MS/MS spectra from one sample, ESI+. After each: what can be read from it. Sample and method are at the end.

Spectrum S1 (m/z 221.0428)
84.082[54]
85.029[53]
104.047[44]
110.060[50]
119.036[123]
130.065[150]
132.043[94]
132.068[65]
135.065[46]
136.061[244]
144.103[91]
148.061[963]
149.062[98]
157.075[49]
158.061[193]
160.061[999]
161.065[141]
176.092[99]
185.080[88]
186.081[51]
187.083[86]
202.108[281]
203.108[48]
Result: Low-mass fragments fit 85.029 C4H5O2+. No confident formula. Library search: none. Retention time: 0.3 min.

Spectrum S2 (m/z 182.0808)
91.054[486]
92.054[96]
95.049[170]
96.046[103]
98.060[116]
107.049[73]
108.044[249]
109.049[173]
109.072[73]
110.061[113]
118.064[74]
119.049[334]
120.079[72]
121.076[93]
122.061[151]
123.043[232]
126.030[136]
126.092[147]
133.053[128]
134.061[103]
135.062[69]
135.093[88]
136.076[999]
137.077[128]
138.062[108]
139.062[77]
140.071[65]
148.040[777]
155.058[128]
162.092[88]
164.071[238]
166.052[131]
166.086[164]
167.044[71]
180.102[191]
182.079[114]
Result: C9H12NO3+; most likely C9H11NO3 as [M+H]+. No structure assigned. (p = 0.71). Retention time: 0.4 min.
Peaks:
  182.079 = C9H12NO3+ (precursor)
  164.071 = C9H10NO2+ loss of H2O
  155.058 = C7H9NO3+•
  148.040 = C8H6NO2+ loss of CH6O
  140.071 = C7H10NO2+ loss of C2H2O
  136.076 = C8H10NO+ loss of CH2O2
  126.092 = C7H12NO+ loss of C2O2
  123.043 = C7H7O2+ loss of C2H5NO
  119.049 = C8H7O+ loss of CH5NO2
  118.064 = C8H8N+ loss of CH2O2 + H2O
  108.044 = C6H6NO+ loss of C3H6O2
  107.049 = C7H7O+ loss of C2H5NO2
  98.060 = C5H8NO+ loss of C4H4O2
  95.049 = C6H7O+ loss of C3H5NO2
  91.054 = C7H7+ loss of C2H5NO3
Chance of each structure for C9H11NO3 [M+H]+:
  Tyrosine, NC(Cc1ccc(O)cc1)C(=O)O 35%
  not listed 65%

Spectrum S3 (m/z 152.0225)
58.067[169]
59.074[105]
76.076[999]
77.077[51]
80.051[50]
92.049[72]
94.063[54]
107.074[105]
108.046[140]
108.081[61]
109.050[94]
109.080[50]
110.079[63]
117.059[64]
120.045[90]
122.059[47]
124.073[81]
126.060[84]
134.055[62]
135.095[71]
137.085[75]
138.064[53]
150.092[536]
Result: No confident formula. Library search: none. Retention time: 0.2 min.

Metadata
Species: Homo sapiens
Instrument: maXis
Material: urine
Treatment: storage in freezer for 1 month
Study: Urine Storage Study 5.16.22
